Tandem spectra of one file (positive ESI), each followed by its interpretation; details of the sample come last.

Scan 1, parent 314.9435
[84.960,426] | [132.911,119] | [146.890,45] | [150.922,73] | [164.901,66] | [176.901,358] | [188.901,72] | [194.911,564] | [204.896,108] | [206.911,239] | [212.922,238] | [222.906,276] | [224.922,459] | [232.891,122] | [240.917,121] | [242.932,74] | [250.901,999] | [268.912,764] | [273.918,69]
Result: Reads as inorganic or metal-containing ion. Confidence 0.80. Elutes at 14.1 min.

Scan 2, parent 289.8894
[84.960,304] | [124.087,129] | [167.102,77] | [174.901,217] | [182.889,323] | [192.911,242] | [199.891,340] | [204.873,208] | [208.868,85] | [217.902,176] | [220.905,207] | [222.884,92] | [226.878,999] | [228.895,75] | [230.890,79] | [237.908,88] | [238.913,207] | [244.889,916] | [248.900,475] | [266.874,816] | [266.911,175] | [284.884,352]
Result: Reads as inorganic or metal-containing ion. Confidence 0.80. Elutes at 14.1 min.

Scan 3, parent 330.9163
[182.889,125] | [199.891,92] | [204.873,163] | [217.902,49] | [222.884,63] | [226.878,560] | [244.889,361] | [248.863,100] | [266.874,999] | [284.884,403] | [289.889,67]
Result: Reads as inorganic or metal-containing ion. Confidence 0.80. Elutes at 14.1 min.

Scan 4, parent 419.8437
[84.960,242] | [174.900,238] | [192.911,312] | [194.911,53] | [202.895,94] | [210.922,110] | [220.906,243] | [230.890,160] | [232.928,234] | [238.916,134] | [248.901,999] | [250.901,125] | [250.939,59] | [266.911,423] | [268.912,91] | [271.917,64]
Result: Reads as inorganic or metal-containing ion. Confidence 0.80. Elutes at 14.1 min.

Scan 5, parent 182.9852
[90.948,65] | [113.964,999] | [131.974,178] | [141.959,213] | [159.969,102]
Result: Reads as inorganic or metal-containing ion. Confidence 0.80. Elutes at 14.1 min.

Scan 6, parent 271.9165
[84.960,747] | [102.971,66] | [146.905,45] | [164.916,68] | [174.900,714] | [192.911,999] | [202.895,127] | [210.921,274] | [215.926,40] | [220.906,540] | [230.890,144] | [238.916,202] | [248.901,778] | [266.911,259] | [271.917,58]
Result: Reads as inorganic or metal-containing ion. Confidence 0.80. Elutes at 14.1 min.

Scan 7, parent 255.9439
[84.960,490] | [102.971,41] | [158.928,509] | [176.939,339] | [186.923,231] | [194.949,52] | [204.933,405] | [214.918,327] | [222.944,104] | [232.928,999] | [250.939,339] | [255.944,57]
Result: Reads as inorganic or metal-containing ion. Confidence 0.80. Elutes at 14.1 min.

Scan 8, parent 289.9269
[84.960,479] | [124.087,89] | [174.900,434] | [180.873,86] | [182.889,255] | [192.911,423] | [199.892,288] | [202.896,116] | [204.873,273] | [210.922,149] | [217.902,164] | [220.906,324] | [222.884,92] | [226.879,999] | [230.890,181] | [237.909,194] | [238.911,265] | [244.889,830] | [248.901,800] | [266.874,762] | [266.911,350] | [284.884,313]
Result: Reads as inorganic or metal-containing ion. Confidence 0.80. Elutes at 14.1 min.

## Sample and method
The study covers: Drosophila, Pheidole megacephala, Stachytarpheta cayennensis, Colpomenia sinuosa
Mass spectrometer: Q Exactive
Material: seawater dissolved organic matter
Method: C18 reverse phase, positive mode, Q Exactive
Extract: methanol (100%)
Latitude and longitude as deposited: 21.62 N, 158.02 W
Study: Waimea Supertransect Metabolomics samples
